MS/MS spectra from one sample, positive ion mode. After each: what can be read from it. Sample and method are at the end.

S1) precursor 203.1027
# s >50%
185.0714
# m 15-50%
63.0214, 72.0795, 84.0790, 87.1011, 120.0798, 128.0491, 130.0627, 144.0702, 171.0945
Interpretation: Best ion formula, uncertain: C8H15N2O4+. A better scan would help confirm this. Retention 5.8 min.

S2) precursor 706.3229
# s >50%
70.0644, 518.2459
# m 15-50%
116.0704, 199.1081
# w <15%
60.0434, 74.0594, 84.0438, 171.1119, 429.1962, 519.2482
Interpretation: Fragments with one fitting formula: 116.0704 C5H10NO2+. Retention 5.8 min.

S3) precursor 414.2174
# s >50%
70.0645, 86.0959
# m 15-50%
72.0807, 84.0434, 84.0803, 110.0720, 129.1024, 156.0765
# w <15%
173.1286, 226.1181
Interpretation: Fragments with one fitting formula: 173.1286 C8H17N2O2+, 156.0765 C6H10N3O2+, 129.1024 C6H13N2O+, 86.0959 C5H12N+, 84.0803 C5H10N+, 72.0807 C4H10N+. Commonly read as 86.0959 (leucine or isoleucine immonium), 84.0803 (lysine or pipecolate immonium), though other structures fit. Retention 5.8 min.

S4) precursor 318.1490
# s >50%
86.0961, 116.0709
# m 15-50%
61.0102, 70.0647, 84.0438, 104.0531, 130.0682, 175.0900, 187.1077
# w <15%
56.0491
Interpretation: Tentatively Met-Ala-Pro, CSCCC(N)C(=O)NC(C)C(=O)N1CCCC1C(=O)O or a related isomer (C13H23N3O4S, [M+H]+). Retention 5.8 min.
Annotated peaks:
56.0491 C3H6N+
61.0102 C2H5S+
70.0647 C4H8N+
84.0438 C4H6NO+
86.0961 C5H12N+
104.0531 C4H10NS+
116.0709 C5H10NO2+
130.0682 C6H12NS+
175.0900 C7H15N2OS+
187.1077 C8H15N2O3+
Possible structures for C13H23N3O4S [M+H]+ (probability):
Met-Ala-Pro, CSCCC(N)C(=O)NC(C)C(=O)N1CCCC1C(=O)O, p=60%
other, p=40%

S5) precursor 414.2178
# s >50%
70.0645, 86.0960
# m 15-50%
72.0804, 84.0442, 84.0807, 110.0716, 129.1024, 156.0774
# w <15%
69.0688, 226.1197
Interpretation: Fragments with one fitting formula: 129.1024 C6H13N2O+, 110.0716 C5H8N3+, 86.0960 C5H12N+, 84.0807 C5H10N+, 84.0442 C4H6NO+, 72.0804 C4H10N+, 70.0645 C4H8N+. Commonly read as 110.0716 (histidine immonium), 86.0960 (leucine or isoleucine immonium), 84.0807 (lysine or pipecolate immonium), though other structures fit. Retention 5.8 min.

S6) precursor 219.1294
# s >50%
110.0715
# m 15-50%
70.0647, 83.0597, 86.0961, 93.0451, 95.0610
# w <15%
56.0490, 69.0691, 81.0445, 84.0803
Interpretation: Unknown. Retention 5.8 min.

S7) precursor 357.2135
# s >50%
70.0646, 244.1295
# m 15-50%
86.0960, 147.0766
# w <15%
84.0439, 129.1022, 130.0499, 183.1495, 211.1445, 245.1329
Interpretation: Tentatively Ile-Pro-Gln, CCC(C)C(N)C(=O)N1CCCC1C(=O)NC(CCC(N)=O)C(=O)O or a related isomer (C16H28N4O5, [M+H]+). Retention 5.8 min.
Annotated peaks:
70.0646 C4H8N+
84.0439 C4H6NO+
86.0960 C5H12N+
129.1022 C6H13N2O+
130.0499 C5H8NO3+
147.0766 C5H11N2O3+
183.1495 C10H19N2O+
211.1445 C11H19N2O2+
244.1295 C10H18N3O4+
Possible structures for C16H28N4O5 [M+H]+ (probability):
Ile-Pro-Gln, CCC(C)C(N)C(=O)N1CCCC1C(=O)NC(CCC(N)=O)C(=O)O, p=38%
Leu-Pro-Gln, CC(C)CC(N)C(=O)N1CCCC1C(=O)NC(CCC(N)=O)C(=O)O, p=20%
other, p=42%

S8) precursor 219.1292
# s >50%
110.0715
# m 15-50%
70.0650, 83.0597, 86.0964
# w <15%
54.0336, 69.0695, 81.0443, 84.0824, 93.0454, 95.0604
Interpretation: Fragments with one fitting formula: 86.0964 C5H12N+, 70.0650 C4H8N+. Commonly read as 86.0964 (leucine or isoleucine immonium), 70.0650 (proline immonium), though other structures fit. Retention 5.8 min.

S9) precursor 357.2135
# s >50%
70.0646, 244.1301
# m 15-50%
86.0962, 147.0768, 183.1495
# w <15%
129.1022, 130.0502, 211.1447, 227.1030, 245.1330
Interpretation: Tentatively Ile-Pro-Gln, CCC(C)C(N)C(=O)N1CCCC1C(=O)NC(CCC(N)=O)C(=O)O or a related isomer (C16H28N4O5, [M+H]+). Retention 5.8 min.
Annotated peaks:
70.0646 C4H8N+
86.0962 C5H12N+
129.1022 C6H13N2O+
130.0502 C5H8NO3+
147.0768 C5H11N2O3+
183.1495 C10H19N2O+
211.1447 C11H19N2O2+
227.1030 C10H15N2O4+
244.1301 C10H18N3O4+
Possible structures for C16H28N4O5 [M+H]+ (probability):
Ile-Pro-Gln, CCC(C)C(N)C(=O)N1CCCC1C(=O)NC(CCC(N)=O)C(=O)O, p=38%
Leu-Pro-Gln, CC(C)CC(N)C(=O)N1CCCC1C(=O)NC(CCC(N)=O)C(=O)O, p=20%
other, p=42%

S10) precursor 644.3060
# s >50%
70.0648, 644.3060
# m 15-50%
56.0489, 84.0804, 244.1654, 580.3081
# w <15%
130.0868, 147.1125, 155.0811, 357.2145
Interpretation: Best ion formula, uncertain: C27H46N7O9S+. Retention 5.8 min.
Annotated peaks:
56.0489 C3H6N+
70.0648 C4H8N+
84.0804 C5H10N+
130.0868 C6H12NO2+
147.1125 C6H15N2O2+
155.0811 C7H11N2O2+
244.1654 C11H22N3O3+
580.3081 C26H42N7O8+
644.3060 C27H46N7O9S+ precursor

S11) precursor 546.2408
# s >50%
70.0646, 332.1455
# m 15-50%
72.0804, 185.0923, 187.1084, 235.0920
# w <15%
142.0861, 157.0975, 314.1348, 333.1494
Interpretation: Ion C22H36N5O11+, likely [M+H]+ of C22H35N5O11; structure open. Likely class: Polypeptides. A better scan would help confirm this. Retention 5.9 min.
Annotated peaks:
70.0646 C4H8N+
72.0804 C4H10N+
142.0861 C7H12NO2+
157.0975 C7H13N2O2+
185.0923 C8H13N2O3+
187.1084 C8H15N2O3+
235.0920 C8H15N2O6+
314.1348 C13H20N3O6+
332.1455 C13H22N3O7+
Possible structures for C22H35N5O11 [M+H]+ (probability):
CC(C)C(NC(=O)C(N)CC(=O)O)C(=O)N1CCCC1C(=O)NC(CO)C(=O)NC(CCC(=O)O)C(=O)O (in silico), p=19%
other, p=81%

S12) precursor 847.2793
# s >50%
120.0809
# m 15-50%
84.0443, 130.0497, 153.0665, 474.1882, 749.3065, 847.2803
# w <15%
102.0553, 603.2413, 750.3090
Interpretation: Fragments with one fitting formula: 153.0665 C7H9N2O2+, 130.0497 C5H8NO3+, 120.0809 C8H10N+, 102.0553 C4H8NO2+, 84.0443 C4H6NO+. Commonly read as 120.0809 (phenylalanine immonium), 84.0443 (glutamate or glutamine fragment), though other structures fit. Retention 5.9 min.

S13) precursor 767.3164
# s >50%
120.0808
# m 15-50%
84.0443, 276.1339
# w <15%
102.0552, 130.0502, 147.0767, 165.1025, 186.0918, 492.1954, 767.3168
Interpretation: Fragments with one fitting formula: 165.1025 C9H13N2O+, 147.0767 C5H11N2O3+, 130.0502 C5H8NO3+, 120.0808 C8H10N+, 102.0552 C4H8NO2+, 84.0443 C4H6NO+. Commonly read as 120.0808 (phenylalanine immonium), 84.0443 (glutamate or glutamine fragment), though other structures fit. Retention 5.9 min.

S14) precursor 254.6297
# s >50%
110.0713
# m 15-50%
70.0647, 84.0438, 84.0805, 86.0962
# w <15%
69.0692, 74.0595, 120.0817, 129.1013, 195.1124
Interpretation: No annotation. Retention 5.9 min.

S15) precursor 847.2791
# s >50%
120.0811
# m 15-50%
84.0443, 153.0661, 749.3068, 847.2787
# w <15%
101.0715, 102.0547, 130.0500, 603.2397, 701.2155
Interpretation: Fragments with one fitting formula: 153.0661 C7H9N2O2+, 130.0500 C5H8NO3+, 120.0811 C8H10N+, 102.0547 C4H8NO2+, 101.0715 C4H9N2O+, 84.0443 C4H6NO+. Commonly read as 120.0811 (phenylalanine immonium), 84.0443 (glutamate or glutamine fragment), though other structures fit. Retention 5.9 min.

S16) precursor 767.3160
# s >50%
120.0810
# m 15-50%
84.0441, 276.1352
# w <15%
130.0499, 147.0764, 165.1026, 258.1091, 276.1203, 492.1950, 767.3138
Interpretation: Fragments with one fitting formula: 165.1026 C9H13N2O+, 147.0764 C5H11N2O3+, 130.0499 C5H8NO3+, 120.0810 C8H10N+, 84.0441 C4H6NO+. Commonly read as 120.0810 (phenylalanine immonium), 84.0441 (glutamate or glutamine fragment), though other structures fit. Retention 5.9 min.

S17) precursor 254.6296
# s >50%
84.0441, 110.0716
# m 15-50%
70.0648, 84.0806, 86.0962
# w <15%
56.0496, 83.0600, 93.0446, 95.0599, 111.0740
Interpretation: Unknown. Retention 5.9 min.

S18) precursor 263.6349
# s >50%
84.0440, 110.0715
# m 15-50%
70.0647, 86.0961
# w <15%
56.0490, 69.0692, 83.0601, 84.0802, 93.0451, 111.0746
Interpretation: Fragments with one fitting formula: 56.0490 C3H6N+. Retention 5.9 min.

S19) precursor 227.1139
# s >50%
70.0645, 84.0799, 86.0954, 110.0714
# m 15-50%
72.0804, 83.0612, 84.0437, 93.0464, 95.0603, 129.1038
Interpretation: Ion C9H15N4O3+, likely [M+H]+ of C9H14N4O3; structure open. Retention 5.9 min.
Annotated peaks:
70.0645 C4H8N+
72.0804 C4H10N+
83.0612 C4H7N2+
84.0437 C4H6NO+
84.0799 C5H10N+
95.0603 C5H7N2+
110.0714 C5H8N3+
Possible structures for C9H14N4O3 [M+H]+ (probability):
Alanylhistidine, CC(N)C(=O)NC(Cc1cnc[nH]1)C(=O)O, p=10%
other, p=90%

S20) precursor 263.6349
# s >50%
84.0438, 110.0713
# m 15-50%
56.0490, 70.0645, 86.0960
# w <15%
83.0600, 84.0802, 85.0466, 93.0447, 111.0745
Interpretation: Fragments with one fitting formula: 56.0490 C3H6N+. Retention 5.9 min.

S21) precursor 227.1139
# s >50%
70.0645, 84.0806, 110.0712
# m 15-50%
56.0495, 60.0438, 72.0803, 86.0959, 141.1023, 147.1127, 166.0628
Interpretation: Ion C9H15N4O3+, likely [M+H]+ of C9H14N4O3; structure open. Retention 5.9 min.
Annotated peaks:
56.0495 C3H6N+
60.0438 C2H6NO+
70.0645 C4H8N+
72.0803 C4H10N+
84.0806 C5H10N+
86.0959 C5H12N+
110.0712 C5H8N3+
141.1023 C7H13N2O+
Possible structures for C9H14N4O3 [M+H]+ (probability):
Alanylhistidine, CC(N)C(=O)NC(Cc1cnc[nH]1)C(=O)O, p=10%
other, p=90%

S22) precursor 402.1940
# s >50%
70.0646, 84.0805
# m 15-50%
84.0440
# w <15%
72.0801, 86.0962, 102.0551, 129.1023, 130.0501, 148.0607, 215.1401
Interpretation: Fragments with one fitting formula: 148.0607 C5H10NO4+, 130.0501 C5H8NO3+, 129.1023 C6H13N2O+, 102.0551 C4H8NO2+, 86.0962 C5H12N+, 84.0805 C5H10N+, 84.0440 C4H6NO+, 70.0646 C4H8N+. Commonly read as 84.0805 (lysine or pipecolate immonium), 84.0440 (glutamate or glutamine fragment), 70.0646 (proline immonium), though other structures fit. Retention 5.9 min.

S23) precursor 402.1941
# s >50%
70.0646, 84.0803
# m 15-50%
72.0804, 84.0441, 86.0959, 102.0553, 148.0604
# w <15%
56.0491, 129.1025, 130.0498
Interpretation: Fragments with one fitting formula: 130.0498 C5H8NO3+, 129.1025 C6H13N2O+, 102.0553 C4H8NO2+, 86.0959 C5H12N+, 84.0803 C5H10N+, 84.0441 C4H6NO+, 72.0804 C4H10N+, 70.0646 C4H8N+, 56.0491 C3H6N+. Commonly read as 86.0959 (leucine or isoleucine immonium), 84.0803 (lysine or pipecolate immonium), 84.0441 (glutamate or glutamine fragment), though other structures fit. Retention 5.9 min.

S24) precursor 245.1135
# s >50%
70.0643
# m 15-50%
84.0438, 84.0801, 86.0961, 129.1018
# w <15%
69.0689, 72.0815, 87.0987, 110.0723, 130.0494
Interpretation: Best ion formula, uncertain: C10H17N2O5+. Likely class: Carboxylic acids and derivatives. Retention 5.9 min.
Annotated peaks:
70.0643 C4H8N+
72.0815 C4H10N+
84.0438 C4H6NO+
84.0801 C5H10N+
86.0961 C5H12N+
129.1018 C6H13N2O+
130.0494 C5H8NO3+
Possible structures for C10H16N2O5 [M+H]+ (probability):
Prolylglutamic acid, O=C(O)CCC(NC(=O)C1CCCN1)C(=O)O, p=8%
Glu-Pro, NC(CCC(=O)O)C(=O)N1CCCC1C(=O)O, p=4%
CC(C(=O)O)C(NC(=O)C1CCCN1)C(=O)O (in silico), p=4%
other, p=84%

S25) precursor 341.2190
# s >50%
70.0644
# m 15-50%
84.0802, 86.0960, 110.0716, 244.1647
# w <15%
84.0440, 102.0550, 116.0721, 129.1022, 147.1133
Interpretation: Tentatively prolylprolyllysine, NCCCCC(NC(=O)C1CCCN1C(=O)C1CCCN1)C(=O)O or a related isomer (C16H28N4O4, [M+H]+). Likely class: Polypeptides. Retention 5.9 min.
Annotated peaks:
70.0644 C4H8N+
84.0440 C4H6NO+
84.0802 C5H10N+
86.0960 C5H12N+
102.0550 C4H8NO2+
110.0716 C5H8N3+
129.1022 C6H13N2O+
147.1133 C6H15N2O2+
244.1647 C11H22N3O3+
Possible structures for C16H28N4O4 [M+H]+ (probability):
prolylprolyllysine, NCCCCC(NC(=O)C1CCCN1C(=O)C1CCCN1)C(=O)O, p=67%
other, p=33%

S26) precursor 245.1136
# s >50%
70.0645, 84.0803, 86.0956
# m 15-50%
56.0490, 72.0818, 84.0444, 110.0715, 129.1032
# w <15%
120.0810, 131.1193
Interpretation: Best ion formula, uncertain: C10H17N2O5+. The call may need more than this one scan. Retention 5.9 min.
Annotated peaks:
56.0490 C3H6N+
70.0645 C4H8N+
72.0818 C4H10N+
84.0444 C4H6NO+
84.0803 C5H10N+
86.0956 C5H12N+
120.0810 C8H10N+
129.1032 C6H13N2O+
Possible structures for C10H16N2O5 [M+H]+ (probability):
Prolylglutamic acid, O=C(O)CCC(NC(=O)C1CCCN1)C(=O)O, p=28%
other, p=72%

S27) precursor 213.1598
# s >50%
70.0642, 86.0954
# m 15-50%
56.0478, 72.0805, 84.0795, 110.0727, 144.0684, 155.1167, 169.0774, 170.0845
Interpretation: Composition C11H21N2O2+; not identified further. Retention 5.9 min.

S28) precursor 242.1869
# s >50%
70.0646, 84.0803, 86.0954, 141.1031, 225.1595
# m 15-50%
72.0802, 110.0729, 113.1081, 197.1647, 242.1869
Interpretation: Ion C12H24N3O2+, likely [M+H]+ of C12H23N3O2; structure open. Retention 6.0 min.
Annotated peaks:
70.0646 C4H8N+
72.0802 C4H10N+
84.0803 C5H10N+
113.1081 C6H13N2+
141.1031 C7H13N2O+
197.1647 C11H21N2O+
225.1595 C12H21N2O2+
242.1869 C12H24N3O2+ precursor
Possible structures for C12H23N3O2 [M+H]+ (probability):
3-(4-aminobutyl)-6-(2-methylpropyl)piperazine-2,5-dione, CC(C)CC1NC(=O)C(CCCCN)NC1=O, p=40%
3-(4-aminobutyl)-6-[(2S)-butan-2-yl]piperazine-2,5-dione, CCC(C)C1NC(=O)C(CCCCN)NC1=O (in silico), p=10%
other, p=50%

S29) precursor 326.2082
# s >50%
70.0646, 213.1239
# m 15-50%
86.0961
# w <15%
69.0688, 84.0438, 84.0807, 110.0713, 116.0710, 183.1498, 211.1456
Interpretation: Tentatively Ile-Pro-Pro, CCC(C)C(N)C(=O)N1CCCC1C(=O)N1CCCC1C(=O)O or a related isomer (C16H27N3O4, [M+H]+). Likely class: Polypeptides. Retention 6.0 min.
Annotated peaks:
70.0646 C4H8N+
84.0438 C4H6NO+
84.0807 C5H10N+
86.0961 C5H12N+
110.0713 C5H8N3+
116.0710 C5H10NO2+
183.1498 C10H19N2O+
213.1239 C10H17N2O3+
Possible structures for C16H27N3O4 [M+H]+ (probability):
Ile-Pro-Pro, CCC(C)C(N)C(=O)N1CCCC1C(=O)N1CCCC1C(=O)O, p=55%
Leu-Pro-Pro, CC(C)CC(N)C(=O)N1CCCC1C(=O)N1CCCC1C(=O)O, p=13%
other, p=32%

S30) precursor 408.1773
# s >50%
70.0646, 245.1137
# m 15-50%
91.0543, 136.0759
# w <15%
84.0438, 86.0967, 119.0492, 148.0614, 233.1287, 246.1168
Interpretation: Likely Tyr-Pro-Glu, NC(Cc1ccc(O)cc1)C(=O)N1CCCC1C(=O)NC(CCC(=O)O)C(=O)O or a close isomer (C19H25N3O7, [M+H]+). Likely class: Polypeptides. Retention 6.0 min.
Annotated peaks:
70.0646 C4H8N+
84.0438 C4H6NO+
91.0543 C7H7+
119.0492 C8H7O+
136.0759 C8H10NO+
148.0614 C5H10NO4+
233.1287 C13H17N2O2+
245.1137 C10H17N2O5+
Possible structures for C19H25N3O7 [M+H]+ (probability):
Tyr-Pro-Glu, NC(Cc1ccc(O)cc1)C(=O)N1CCCC1C(=O)NC(CCC(=O)O)C(=O)O, p=77%
other, p=23%

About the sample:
Species: Pseudomonas aeruginosa
Acquired on: timsTOF Pro
Preparation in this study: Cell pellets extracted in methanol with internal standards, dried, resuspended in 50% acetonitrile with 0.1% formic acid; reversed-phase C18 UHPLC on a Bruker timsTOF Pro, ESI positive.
Strain: isolate F2030
Material: bacterial cell pellet
Time: grown to OD600 about 2
Extract: methanol
Medium: LB medium
Method: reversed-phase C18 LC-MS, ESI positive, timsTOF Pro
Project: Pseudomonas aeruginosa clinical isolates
